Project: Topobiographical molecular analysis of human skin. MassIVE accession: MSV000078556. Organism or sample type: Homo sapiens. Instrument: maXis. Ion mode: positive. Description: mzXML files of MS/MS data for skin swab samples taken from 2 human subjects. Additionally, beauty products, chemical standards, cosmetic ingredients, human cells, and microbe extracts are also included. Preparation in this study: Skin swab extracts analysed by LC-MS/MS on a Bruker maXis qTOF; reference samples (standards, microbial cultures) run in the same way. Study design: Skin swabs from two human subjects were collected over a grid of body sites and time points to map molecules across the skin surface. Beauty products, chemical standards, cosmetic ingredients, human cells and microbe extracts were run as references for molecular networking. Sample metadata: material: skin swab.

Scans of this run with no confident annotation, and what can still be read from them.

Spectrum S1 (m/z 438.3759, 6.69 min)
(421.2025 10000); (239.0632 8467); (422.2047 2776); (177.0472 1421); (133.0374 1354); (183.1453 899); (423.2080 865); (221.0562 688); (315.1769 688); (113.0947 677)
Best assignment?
Ion formula probably C23H52NO6+. This scan alone may not settle the call. Much of the strong signal is not assigned to this ion.

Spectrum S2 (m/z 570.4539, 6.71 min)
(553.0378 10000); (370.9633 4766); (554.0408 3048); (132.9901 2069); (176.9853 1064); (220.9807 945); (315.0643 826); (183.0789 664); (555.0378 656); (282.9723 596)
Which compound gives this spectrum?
Ion formula probably C29H64NO9+. This scan alone may not settle the call. Much of the strong signal is not assigned to this ion.

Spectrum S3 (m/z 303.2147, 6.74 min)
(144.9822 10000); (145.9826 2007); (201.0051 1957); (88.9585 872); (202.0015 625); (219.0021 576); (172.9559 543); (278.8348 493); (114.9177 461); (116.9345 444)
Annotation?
Ion formula probably C16H31O5+. This scan alone may not settle the call. Much of the strong signal is not assigned to this ion.

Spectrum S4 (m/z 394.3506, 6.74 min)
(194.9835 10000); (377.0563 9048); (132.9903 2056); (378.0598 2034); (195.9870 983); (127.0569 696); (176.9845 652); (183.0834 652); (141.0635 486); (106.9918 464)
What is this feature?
Ion formula probably C21H48NO5+. This scan alone may not settle the call. Much of the strong signal is not assigned to this ion.

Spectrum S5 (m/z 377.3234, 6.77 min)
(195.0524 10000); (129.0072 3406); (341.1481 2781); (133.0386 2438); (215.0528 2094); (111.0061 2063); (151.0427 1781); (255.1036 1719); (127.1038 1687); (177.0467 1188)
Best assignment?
Ion formula probably C21H45O5+. This scan alone may not settle the call. Much of the strong signal is not assigned to this ion.

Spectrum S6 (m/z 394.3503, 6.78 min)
(195.1222 10000) "C8H19O5+"; (377.3247 5942) "C21H45O5+"; (133.0850 2207); (378.3269 1725); (196.1263 1414); (177.1125 865); (151.0961 591) "C6H15O4+"; (271.2615 394)
Annotation?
Ion formula probably C21H48NO5+. Likely class: Organooxygen compounds. Confidence 0.85.
Structure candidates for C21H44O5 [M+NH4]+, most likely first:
- 2-[2-[2-(2-tridecoxyethoxy)ethoxy]ethoxy]ethanol, CCCCCCCCCCCCCOCCOCCOCCOCCO: 11%
- not listed: 89%

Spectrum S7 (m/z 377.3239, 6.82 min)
(195.1224 10000) "C8H19O5+"; (133.0860 6689); (377.3207 5952) "C21H45O5+ precursor"; (196.1242 2781); (105.0328 2113); (134.0892 1514); (183.2120 1267); (127.1498 1162); (151.0956 1162) "C6H15O4+"; (177.1107 1162)
What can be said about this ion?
Ion formula probably C21H45O5+. Confidence 0.59.
Structure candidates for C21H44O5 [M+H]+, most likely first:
- 2-[2-[2-(2-tridecoxyethoxy)ethoxy]ethoxy]ethanol, CCCCCCCCCCCCCOCCOCCOCCOCCO: 38%
- 2-[2-[2-(2-tridecan-5-yloxyethoxy)ethoxy]ethoxy]ethanol, CCCCCCCCC(CCCC)OCCOCCOCCOCCO: 3%
- 2-[2-[2-(2-tridecan-7-yloxyethoxy)ethoxy]ethoxy]ethanol, CCCCCCC(CCCCCC)OCCOCCOCCOCCO: 3%
- not listed: 56%

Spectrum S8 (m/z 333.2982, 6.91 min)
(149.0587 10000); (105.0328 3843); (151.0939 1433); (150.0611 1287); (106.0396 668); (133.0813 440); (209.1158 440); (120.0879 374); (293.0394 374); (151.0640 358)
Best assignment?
Composition C19H41O4+; not identified further. This scan alone may not settle the call.

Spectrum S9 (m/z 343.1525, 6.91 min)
(163.0748 10000) "C10H11O2+"; (105.0330 5186) "C7H5O+"; (106.0358 1198); (164.0802 784); (91.0585 588); (145.0240 566); (176.1474 566); (104.9544 523); (149.0645 523); (291.1871 523)
Best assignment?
Tentatively Di(propylene glycol) dibenzoate, CC(COCC(C)OC(=O)c1ccccc1)OC(=O)c1ccccc1 or a related isomer (C20H22O5, [M+H]+). This scan alone may not settle the call. Confidence 0.51.
Structure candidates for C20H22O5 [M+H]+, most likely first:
- Di(propylene glycol) dibenzoate, CC(COCC(C)OC(=O)c1ccccc1)OC(=O)c1ccccc1: 33%
- 2-(2-benzoyloxypropoxy)propyl benzoate, CC(COC(=O)c1ccccc1)OCC(C)OC(=O)c1ccccc1: 19%
- 3-(3-benzoyloxypropoxy)propyl benzoate, O=C(OCCCOCCCOC(=O)c1ccccc1)c1ccccc1: 10%
- 3-(2-benzoyloxypropoxy)propyl benzoate, CC(COCCCOC(=O)c1ccccc1)OC(=O)c1ccccc1: 3%
- not listed: 35%

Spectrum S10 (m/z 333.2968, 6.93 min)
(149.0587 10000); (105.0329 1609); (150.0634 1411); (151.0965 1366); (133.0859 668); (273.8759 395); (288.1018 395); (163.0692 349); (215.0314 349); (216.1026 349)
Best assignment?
Likely formula C19H40O4 ([M+H]+, ion C19H41O4+).

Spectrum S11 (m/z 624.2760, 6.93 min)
(163.0744 10000) "C10H11O2+"; (105.0326 4243) "C7H5O+"; (221.1178 2742) "C13H17O3+"; (369.1328 2026) "C21H21O6+"; (164.0800 1414); (337.1027 1166); (427.3536 1021); (622.2741 831); (621.2623 758); (621.4142 539)
What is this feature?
Likely formula C34H38O10 ([M+NH4]+, ion C34H42NO10+). Likely class: Benzene and substituted derivatives. This scan alone may not settle the call. Confidence 0.91.

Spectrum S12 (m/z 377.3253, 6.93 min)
(195.1224 10000) "C8H19O5+"; (133.0850 3806); (177.1094 2327); (377.3196 2264) "C21H45O5+ precursor"; (196.1264 1447); (337.1065 1006); (134.0885 818); (197.1264 818); (113.1328 786) "C8H17+"; (150.1759 786)
Identity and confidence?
Ion formula probably C21H45O5+. This scan alone may not settle the call. Confidence 0.69.
Structure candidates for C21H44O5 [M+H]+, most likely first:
- 2-[2-[2-(2-tridecoxyethoxy)ethoxy]ethoxy]ethanol, CCCCCCCCCCCCCOCCOCCOCCOCCO: 24%
- 2-[2-[2-(2-tridecan-6-yloxyethoxy)ethoxy]ethoxy]ethanol, CCCCCCCC(CCCCC)OCCOCCOCCOCCO: 5%
- 2-[2-[2-(2-tridecan-7-yloxyethoxy)ethoxy]ethoxy]ethanol, CCCCCCC(CCCCCC)OCCOCCOCCOCCO: 4%
- 2-[2-[2-(2-tridecan-5-yloxyethoxy)ethoxy]ethoxy]ethanol, CCCCCCCCC(CCCC)OCCOCCOCCOCCO: 4%
- not listed: 63%

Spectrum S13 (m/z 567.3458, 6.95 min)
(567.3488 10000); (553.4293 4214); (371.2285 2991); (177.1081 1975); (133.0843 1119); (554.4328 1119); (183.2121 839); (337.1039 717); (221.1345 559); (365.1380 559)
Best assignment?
Ion formula probably C29H52NaO9+. This ion alone may not settle the call.

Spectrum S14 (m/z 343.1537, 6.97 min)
(163.0735 10000) "C10H11O2+"; (105.0328 4026) "C7H5O+"; (164.0789 2783); (307.2679 1324); (199.0909 865); (341.2559 676); (183.0937 649); (297.6728 649); (135.1081 622); (238.2254 622)
Which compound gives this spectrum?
Tentatively Di(propylene glycol) dibenzoate, CC(COCC(C)OC(=O)c1ccccc1)OC(=O)c1ccccc1 or a related isomer (C20H22O5, [M+H]+). This scan alone may not settle the call. Confidence 0.56.
Structure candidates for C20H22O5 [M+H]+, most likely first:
- Di(propylene glycol) dibenzoate, CC(COCC(C)OC(=O)c1ccccc1)OC(=O)c1ccccc1: 35%
- 2-(2-benzoyloxypropoxy)propyl benzoate, CC(COC(=O)c1ccccc1)OCC(C)OC(=O)c1ccccc1: 14%
- 3-(3-benzoyloxypropoxy)propyl benzoate, O=C(OCCCOCCCOC(=O)c1ccccc1)c1ccccc1: 8%
- not listed: 43%

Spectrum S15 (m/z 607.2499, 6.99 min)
(163.0739 10000) "C10H11O2+"; (105.0337 3096) "C7H5O+"; (164.0780 2432); (366.1391 1514); (367.1405 1261) "C18H23O8+"; (221.1151 963) "C13H17O3+"; (365.1336 963) "C22H21O5+"; (369.1284 826) "C21H21O6+"; (261.1052 803); (106.0374 711)
What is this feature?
Ion formula probably C34H39O10+. This ion alone may not settle the call. Confidence 0.73.

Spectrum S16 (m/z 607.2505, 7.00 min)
(163.0744 10000) "C10H11O2+"; (105.0320 4231) "C7H5O+"; (164.0766 2534); (365.1371 1946) "C22H21O5+"; (221.1173 1742) "C13H17O3+"; (366.1349 1742); (427.1715 1267); (369.1274 928) "C21H21O6+"; (445.3646 860); (267.1585 837) "C15H23O4+"
Which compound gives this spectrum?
Ion formula probably C34H39O10+. This ion alone may not settle the call. Confidence 0.73.

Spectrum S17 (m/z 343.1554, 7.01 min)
(163.0735 10000) "C10H11O2+"; (105.0322 4954) "C7H5O+"; (164.0801 1262); (301.1365 584); (324.3696 584); (91.0577 561); (193.1573 537); (203.1818 537); (204.9967 537); (257.1995 514)
Which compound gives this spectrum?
Likely formula C20H22O5 ([M+H]+, ion C20H23O5+). This scan alone may not settle the call. Confidence 0.80.
Structure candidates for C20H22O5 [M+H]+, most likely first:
- Di(propylene glycol) dibenzoate, CC(COCC(C)OC(=O)c1ccccc1)OC(=O)c1ccccc1: 30%
- 2-(2-benzoyloxypropoxy)propyl benzoate, CC(COC(=O)c1ccccc1)OCC(C)OC(=O)c1ccccc1: 17%
- 3-(3-benzoyloxypropoxy)propyl benzoate, O=C(OCCCOCCCOC(=O)c1ccccc1)c1ccccc1: 10%
- 3-(2-benzoyloxypropoxy)propyl benzoate, CC(COCCCOC(=O)c1ccccc1)OC(=O)c1ccccc1: 3%
- not listed: 40%

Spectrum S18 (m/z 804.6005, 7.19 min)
(804.6041 10000) "C40H86NO14+ precursor"; (787.5816 1691) "C40H83O14+"; (788.5796 757); (177.1121 641) "C8H17O4+"; (131.0680 278) "C6H11O3+"; (285.2790 278) "C18H37O2+"; (133.0918 239); (353.2174 239); (686.4346 201); (221.1556 193)
Annotation?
Likely formula C40H82O14 ([M+NH4]+, ion C40H86NO14+). Likely class: Organooxygen compounds. This scan alone may not settle the call. Confidence 0.88.
Structure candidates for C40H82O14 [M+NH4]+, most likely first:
- CCCCCCCCCCCCCCOCCOCCOCCOCCOCCOCCOCCOCCOCCOCCOCCOCCOCCO: 33%
- not listed: 67%

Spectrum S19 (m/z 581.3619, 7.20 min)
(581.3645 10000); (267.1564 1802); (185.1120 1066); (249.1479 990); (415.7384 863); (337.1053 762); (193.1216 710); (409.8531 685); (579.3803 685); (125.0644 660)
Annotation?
Ion formula probably C30H54NaO9+. This ion alone may not settle the call.

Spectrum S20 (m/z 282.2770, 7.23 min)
(282.2773 10000) "C18H36NO+ precursor"; (247.2405 5889) "C18H31+"; (265.2514 4580) "C18H33O+"; (128.1064 2544) "C7H14NO+"; (121.1002 2271) "C9H13+"; (142.1206 1331) "C8H16NO+"; (266.2535 1331); (111.1156 1311) "C8H15+"; (248.2464 1213); (156.1360 1135) "C9H18NO+"
Best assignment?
Probably FA 18:1 amide, C18H35NO, as [M+H]+. Confidence 0.75.

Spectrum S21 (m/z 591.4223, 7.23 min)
(411.3616 10000) "C29H47O+"; (412.3644 2444); (591.4260 1050) "C35H59O7+ precursor"; (429.3712 912) "C29H49O2+"; (430.3718 530); (413.3663 377); (365.1279 345)
Best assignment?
Tentatively CCC(CCC(C)C1CCC2C3C(=O)C=C4CC(OC5OC(CO)C(O)C(O)C5O)CCC4(C)C3CCC12C)C(C)C or a related isomer (C35H58O7, [M+H]+). Likely class: Steroids and steroid derivatives. Confidence 0.58.
Structure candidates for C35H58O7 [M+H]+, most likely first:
- CCC(CCC(C)C1CCC2C3C(=O)C=C4CC(OC5OC(CO)C(O)C(O)C5O)CCC4(C)C3CCC12C)C(C)C: 58%
- not listed: 42%

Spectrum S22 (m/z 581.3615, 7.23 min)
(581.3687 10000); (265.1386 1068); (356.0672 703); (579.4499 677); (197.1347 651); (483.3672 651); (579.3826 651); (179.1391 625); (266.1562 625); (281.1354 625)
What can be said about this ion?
Ion formula probably C30H54NaO9+. This ion alone may not settle the call.

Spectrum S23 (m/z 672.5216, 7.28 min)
(672.5247 10000) "C34H74NO11+ precursor"; (655.4959 2339) "C34H71O11+"; (656.5004 1056); (177.1110 575) "C8H17O4+"; (285.2803 390) "C18H37O2+"; (459.2800 378) "C20H43O11+"; (657.5057 359); (329.3029 313) "C20H41O3+"; (133.0849 307) "C6H13O3+"; (221.1363 305) "C10H21O5+"
Identity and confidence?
Likely formula C34H70O11 ([M+NH4]+, ion C34H74NO11+). Likely class: Organooxygen compounds. Confidence 0.82.
Structure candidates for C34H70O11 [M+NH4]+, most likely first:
- CCCCCCCCCCCCCCOCCOCCOCCOCCOCCOCCOCCOCCOCCOCCO: 45%
- not listed: 55%

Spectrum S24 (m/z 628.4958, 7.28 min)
(628.4985 10000) "C32H70NO10+ precursor"; (611.4723 2869) "C32H67O10+"; (612.4734 1279); (133.0838 629) "C6H13O3+"; (329.3012 480) "C20H41O3+"; (415.2546 470) "C18H39O10+"; (265.1622 395) "C12H25O6+"; (285.2774 391) "C18H37O2+"; (177.1115 357) "C8H17O4+"; (613.4777 327)
Best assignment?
Tentatively CCCCCCCCCCCCCCOCCOCCOCCOCCOCCOCCOCCOCCOCCO or a related isomer (C32H66O10, [M+NH4]+). Likely class: Organooxygen compounds. Confidence 0.50.
Structure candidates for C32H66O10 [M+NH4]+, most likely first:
- CCCCCCCCCCCCCCOCCOCCOCCOCCOCCOCCOCCOCCOCCO: 50%
- not listed: 50%

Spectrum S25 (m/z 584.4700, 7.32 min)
(584.4712 10000) "C30H66NO9+ precursor"; (567.4443 6943) "C30H63O9+"; (568.4456 2015); (371.2257 1531) "C16H35O9+"; (582.3692 1162); (177.1117 1034) "C8H17O4+"; (581.3660 870); (221.1380 823) "C10H21O5+"; (133.0864 777) "C6H13O3+"; (569.4510 677)
What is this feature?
Likely formula C30H62O9 ([M+NH4]+, ion C30H66NO9+). Likely class: Organooxygen compounds. Confidence 0.90.
Structure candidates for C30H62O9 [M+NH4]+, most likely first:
- CCCCCCCCCCCCCCOCCOCCOCCOCCOCCOCCOCCOCCO: 51%
- not listed: 49%

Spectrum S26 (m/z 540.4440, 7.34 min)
(523.4186 10000) "C28H59O8+"; (540.4443 7241) "C28H62NO8+ precursor"; (524.4224 3801); (177.1106 1803); (133.0850 1545); (327.1983 1541) "C14H31O8+"; (285.2762 1231) "C18H37O2+"; (221.1372 903); (329.3033 861); (525.4245 740)
Best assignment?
Tentatively CCCCCCCCCCCCCCOCCOCCOCCOCCOCCOCCOCCO or a related isomer (C28H58O8, [M+NH4]+). Confidence 0.64.
Structure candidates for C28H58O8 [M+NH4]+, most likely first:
- CCCCCCCCCCCCCCOCCOCCOCCOCCOCCOCCOCCO: 64%
- not listed: 36%

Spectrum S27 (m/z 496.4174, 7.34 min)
(479.3928 10000) "C26H55O7+"; (480.3966 3811); (496.4205 2515) "C26H58NO7+ precursor"; (283.1744 2239) "C12H27O7+"; (285.2773 1730); (133.0853 1660); (177.1114 1388); (329.3037 608); (481.3985 514); (241.2531 425) "C16H33O+"
Annotation?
Tentatively 3,6,9,12,15,18-Hexaoxadotriacontan-1-ol, CCCCCCCCCCCCCCOCCOCCOCCOCCOCCOCCO or a related isomer (C26H54O7, [M+NH4]+). Likely class: Organooxygen compounds. Confidence 0.52.
Structure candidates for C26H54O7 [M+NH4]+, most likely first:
- 3,6,9,12,15,18-Hexaoxadotriacontan-1-ol, CCCCCCCCCCCCCCOCCOCCOCCOCCOCCOCCO: 52%
- not listed: 48%

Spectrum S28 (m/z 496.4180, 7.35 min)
(479.3935 10000) "C26H55O7+"; (496.4191 2773) "C26H58NO7+ precursor"; (283.1730 2600) "C12H27O7+"; (480.3957 2512); (133.0852 1415); (177.1104 1415); (285.2781 1200); (481.4000 842); (329.3020 579); (265.1616 562) "C12H25O6+"
What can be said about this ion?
Tentatively 3,6,9,12,15,18-Hexaoxadotriacontan-1-ol, CCCCCCCCCCCCCCOCCOCCOCCOCCOCCOCCO or a related isomer (C26H54O7, [M+NH4]+). Likely class: Organooxygen compounds. Confidence 0.53.
Structure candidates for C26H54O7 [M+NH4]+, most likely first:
- 3,6,9,12,15,18-Hexaoxadotriacontan-1-ol, CCCCCCCCCCCCCCOCCOCCOCCOCCOCCOCCO: 53%
- not listed: 47%

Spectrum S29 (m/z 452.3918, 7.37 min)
(435.3661 10000) "C24H51O6+"; (239.1479 3040) "C10H23O6+"; (436.3694 2964); (133.0855 1606); (285.2767 1237); (177.1118 961); (437.3742 625); (329.3034 473); (452.3967 471) "C24H54NO6+ precursor"; (240.1519 386)
Annotation?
Tentatively CCCCCCCCCCCCCCOCCOCCOCCOCCOCCO or a related isomer (C24H50O6, [M+NH4]+). Likely class: Organooxygen compounds. Confidence 0.65.
Structure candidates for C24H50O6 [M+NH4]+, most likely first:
- CCCCCCCCCCCCCCOCCOCCOCCOCCOCCO: 65%
- not listed: 35%

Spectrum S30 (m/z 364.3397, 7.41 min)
(151.0965 10000) "C6H15O4+"; (347.3106 6792) "C20H43O4+"; (133.0850 2162); (152.1025 1182); (163.0759 1182); (105.0313 1149); (348.3131 1149); (301.2061 912); (197.2280 811); (243.0941 811)
Identity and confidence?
Tentatively 2-[2-(2-tetradecoxyethoxy)ethoxy]ethanol, CCCCCCCCCCCCCCOCCOCCOCCO or a related isomer (C20H42O4, [M+NH4]+). Likely class: Organooxygen compounds. This scan alone may not settle the call. Confidence 0.65.
Structure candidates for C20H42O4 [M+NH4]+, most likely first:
- 2-[2-(2-tetradecoxyethoxy)ethoxy]ethanol, CCCCCCCCCCCCCCOCCOCCOCCO: 65%
- not listed: 35%

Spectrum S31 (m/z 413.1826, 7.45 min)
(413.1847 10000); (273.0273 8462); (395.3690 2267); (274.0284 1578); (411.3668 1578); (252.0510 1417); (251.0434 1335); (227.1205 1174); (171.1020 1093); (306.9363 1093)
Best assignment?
Composition C22H31NaO4P+; not identified further. This ion alone may not settle the call.

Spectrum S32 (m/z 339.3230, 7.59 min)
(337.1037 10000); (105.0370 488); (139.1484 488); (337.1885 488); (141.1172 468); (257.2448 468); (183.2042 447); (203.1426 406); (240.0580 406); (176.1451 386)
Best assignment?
Ion formula probably C22H43O2+. This scan alone may not settle the call. Much of the strong signal is not assigned to this ion.

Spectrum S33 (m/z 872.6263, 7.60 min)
(872.6311 10000) "C44H90NO15+ precursor"; (309.2785 4155) "C20H37O2+"; (310.2812 1050); (855.6055 981) "C44H87O15+"; (856.6146 744); (457.2530 506); (869.4410 284); (397.3292 238) "C24H45O4+"; (857.6174 238); (133.0880 215)
What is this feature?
Likely formula C44H86O15 ([M+NH4]+, ion C44H90NO15+). This scan alone may not settle the call. Confidence 0.75.
Structure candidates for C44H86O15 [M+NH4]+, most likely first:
- CCCCCCCCC=CCCCCCCCC(=O)OCCOCCOCCOCCOCCOCCOCCOCCOCCOCCOCCOCCOCCO (in silico): 14%
- not listed: 86%

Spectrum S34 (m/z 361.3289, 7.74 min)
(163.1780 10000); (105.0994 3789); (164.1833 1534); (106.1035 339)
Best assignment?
Ion formula probably C21H45O4+. This ion alone may not settle the call. Much of the strong signal is not assigned to this ion.
